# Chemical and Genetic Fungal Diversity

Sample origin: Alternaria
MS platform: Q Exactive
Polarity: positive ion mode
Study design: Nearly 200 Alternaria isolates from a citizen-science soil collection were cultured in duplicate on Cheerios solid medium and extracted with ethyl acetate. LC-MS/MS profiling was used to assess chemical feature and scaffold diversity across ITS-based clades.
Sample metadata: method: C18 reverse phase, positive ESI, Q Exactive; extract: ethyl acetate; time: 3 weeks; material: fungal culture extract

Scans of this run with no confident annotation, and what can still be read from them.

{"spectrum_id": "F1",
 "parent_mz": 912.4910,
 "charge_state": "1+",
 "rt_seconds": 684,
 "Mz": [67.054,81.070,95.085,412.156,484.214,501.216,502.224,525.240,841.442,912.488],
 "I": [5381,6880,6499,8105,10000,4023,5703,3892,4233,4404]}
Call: Fragments with one fitting formula: 95.085 C7H11+, 81.070 C6H9+, 67.054 C5H7+. No confident formula. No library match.

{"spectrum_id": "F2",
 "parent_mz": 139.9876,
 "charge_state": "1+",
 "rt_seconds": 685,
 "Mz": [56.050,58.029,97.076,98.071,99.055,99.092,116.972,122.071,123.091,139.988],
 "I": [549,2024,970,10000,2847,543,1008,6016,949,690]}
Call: No confident formula. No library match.

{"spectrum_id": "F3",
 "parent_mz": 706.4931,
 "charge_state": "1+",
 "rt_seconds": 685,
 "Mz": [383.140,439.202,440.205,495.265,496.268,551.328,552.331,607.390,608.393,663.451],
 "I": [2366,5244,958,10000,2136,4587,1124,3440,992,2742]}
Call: Ranked ion formulas (unconfirmed): C46H64N3O3+ 0.25. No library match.

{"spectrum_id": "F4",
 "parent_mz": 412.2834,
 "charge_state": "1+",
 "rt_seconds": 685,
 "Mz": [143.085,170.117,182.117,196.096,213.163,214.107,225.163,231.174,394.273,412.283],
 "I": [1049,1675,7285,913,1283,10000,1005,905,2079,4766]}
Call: Composition C26H38NO3+; not identified further. Likely class: Prenol lipids. (p = 0.99).
Peaks: 143.085 C11H11+; 170.117 C9H16NO2+; 182.117 C10H16NO2+; 196.096 C10H14NO3+; 213.163 C16H21+; 225.163 C17H21+; 231.174 C16H23O+; 394.273 C26H36NO2+ (loss of H2O); 412.283 C26H38NO3+ precursor

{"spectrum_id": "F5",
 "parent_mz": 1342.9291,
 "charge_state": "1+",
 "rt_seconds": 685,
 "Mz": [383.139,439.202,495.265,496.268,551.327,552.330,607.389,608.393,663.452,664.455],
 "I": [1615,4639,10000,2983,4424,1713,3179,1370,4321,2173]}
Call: Ion formula probably C84H130NO8P2+. This ion alone may not settle the call.

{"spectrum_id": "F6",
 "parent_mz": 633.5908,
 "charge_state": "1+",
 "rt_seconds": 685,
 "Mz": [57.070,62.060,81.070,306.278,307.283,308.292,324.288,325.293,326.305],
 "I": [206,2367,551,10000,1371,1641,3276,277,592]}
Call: Ranked ion formulas (unconfirmed): C40H77N2O3+ 0.73. Top candidate: [M+H]+ of C40H76N2O3. Under C40H77N2O3+: main product ions: 326.305 C20H40NO2+, 324.288 C20H38NO2+, 306.278 C20H36NO+, 81.070 C6H9+, 62.060 C2H8NO+. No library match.

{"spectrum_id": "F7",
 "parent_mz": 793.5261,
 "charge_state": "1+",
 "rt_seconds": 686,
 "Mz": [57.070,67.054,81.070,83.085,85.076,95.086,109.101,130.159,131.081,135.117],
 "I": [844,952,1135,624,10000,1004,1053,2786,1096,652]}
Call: Fragments with one fitting formula: 135.117 C10H15+, 131.081 C5H11N2O2+, 130.159 C8H20N+, 109.101 C8H13+, 95.086 C7H11+, 85.076 C4H9N2+, 83.085 C6H11+, 81.070 C6H9+, 67.054 C5H7+, 57.070 C4H9+. No confident formula. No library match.

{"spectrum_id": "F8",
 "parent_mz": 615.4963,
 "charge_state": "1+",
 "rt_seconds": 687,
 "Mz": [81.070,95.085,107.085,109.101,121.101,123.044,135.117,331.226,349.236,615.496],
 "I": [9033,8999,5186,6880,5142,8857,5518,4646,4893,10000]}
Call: Likely formula C39H66O5 ([M+H]+, ion C39H67O5+). This scan alone may not settle the call. (p = 0.84).
Peaks: 81.070 C6H9+; 95.085 C7H11+; 107.085 C8H11+; 109.101 C8H13+; 123.044 C7H7O2+; 135.117 C10H15+; 331.226 C21H31O3+; 349.236 C21H33O4+; 615.496 C39H67O5+ precursor

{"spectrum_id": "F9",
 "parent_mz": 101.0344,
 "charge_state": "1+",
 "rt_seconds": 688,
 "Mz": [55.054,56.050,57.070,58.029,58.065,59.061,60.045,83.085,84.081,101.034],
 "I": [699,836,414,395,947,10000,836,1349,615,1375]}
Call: Likely formula C3H4N2O2 ([M+H]+, ion C3H5N2O2+). Much of the strong signal is not assigned to this ion.

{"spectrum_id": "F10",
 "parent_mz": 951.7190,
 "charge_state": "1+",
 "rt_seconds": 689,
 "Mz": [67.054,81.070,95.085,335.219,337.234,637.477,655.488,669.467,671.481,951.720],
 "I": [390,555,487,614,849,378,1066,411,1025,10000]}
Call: Fragments with one fitting formula: 95.085 C7H11+, 81.070 C6H9+, 67.054 C5H7+. No confident formula. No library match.

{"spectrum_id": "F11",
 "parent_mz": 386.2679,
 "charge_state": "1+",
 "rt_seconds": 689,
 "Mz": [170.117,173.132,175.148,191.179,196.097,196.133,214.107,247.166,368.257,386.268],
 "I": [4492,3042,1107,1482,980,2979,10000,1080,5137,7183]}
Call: Likely formula C24H35NO3 ([M+H]+, ion C24H36NO3+). (p = 0.91).
Peaks: 170.117 C9H16NO2+; 173.132 C13H17+; 175.148 C13H19+; 191.179 C14H23+; 196.097 C10H14NO3+; 196.133 C11H18NO2+; 368.257 C24H34NO2+ (loss of H2O); 386.268 C24H36NO3+ precursor

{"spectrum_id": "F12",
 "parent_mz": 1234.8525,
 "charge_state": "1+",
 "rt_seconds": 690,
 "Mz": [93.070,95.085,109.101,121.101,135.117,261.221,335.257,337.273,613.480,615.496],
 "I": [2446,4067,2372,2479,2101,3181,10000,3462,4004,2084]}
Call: Ion formula probably C64H125NNaO17S+. This ion alone may not settle the call. (p = 0.77).
Peaks: 93.070 C7H9+; 95.085 C7H11+; 109.101 C8H13+; 135.117 C10H15+; 261.221 C18H29O+; 335.257 C21H35O3+; 337.273 C21H37O3+

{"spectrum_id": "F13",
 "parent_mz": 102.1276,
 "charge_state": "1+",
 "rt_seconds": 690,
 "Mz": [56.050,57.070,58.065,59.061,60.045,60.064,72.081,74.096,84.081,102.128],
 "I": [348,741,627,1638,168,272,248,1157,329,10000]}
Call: Composition C6H16N+; not identified further. Likely class: Organonitrogen compounds. (p = 1.00).
Peaks: 57.070 C4H9+ (loss of C2H7N); 58.065 C3H8N+ (loss of C3H8); 72.081 C4H10N+ (loss of C2H6); 74.096 C4H12N+ (loss of C2H4); 102.128 C6H16N+ precursor

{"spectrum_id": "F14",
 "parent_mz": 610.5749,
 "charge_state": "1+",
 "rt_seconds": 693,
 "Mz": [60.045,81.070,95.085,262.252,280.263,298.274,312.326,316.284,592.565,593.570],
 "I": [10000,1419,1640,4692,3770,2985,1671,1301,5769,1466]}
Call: A weak lead: Cer 38:1;O3, C38H75NO4, [M+H]+. (p = 0.51).
Peaks: 60.045 C2H6NO+; 81.070 C6H9+; 95.085 C7H11+; 262.252 C18H32N+; 280.263 C18H34NO+; 298.274 C18H36NO2+; 312.326 C20H42NO+; 316.284 C18H38NO3+; 592.565 C38H74NO3+ (loss of H2O)

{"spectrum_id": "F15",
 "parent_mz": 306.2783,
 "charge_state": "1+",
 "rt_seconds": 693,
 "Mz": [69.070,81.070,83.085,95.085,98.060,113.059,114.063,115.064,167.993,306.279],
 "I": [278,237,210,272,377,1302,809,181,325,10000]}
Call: Composition C20H36NO+; not identified further. This ion alone may not settle the call.
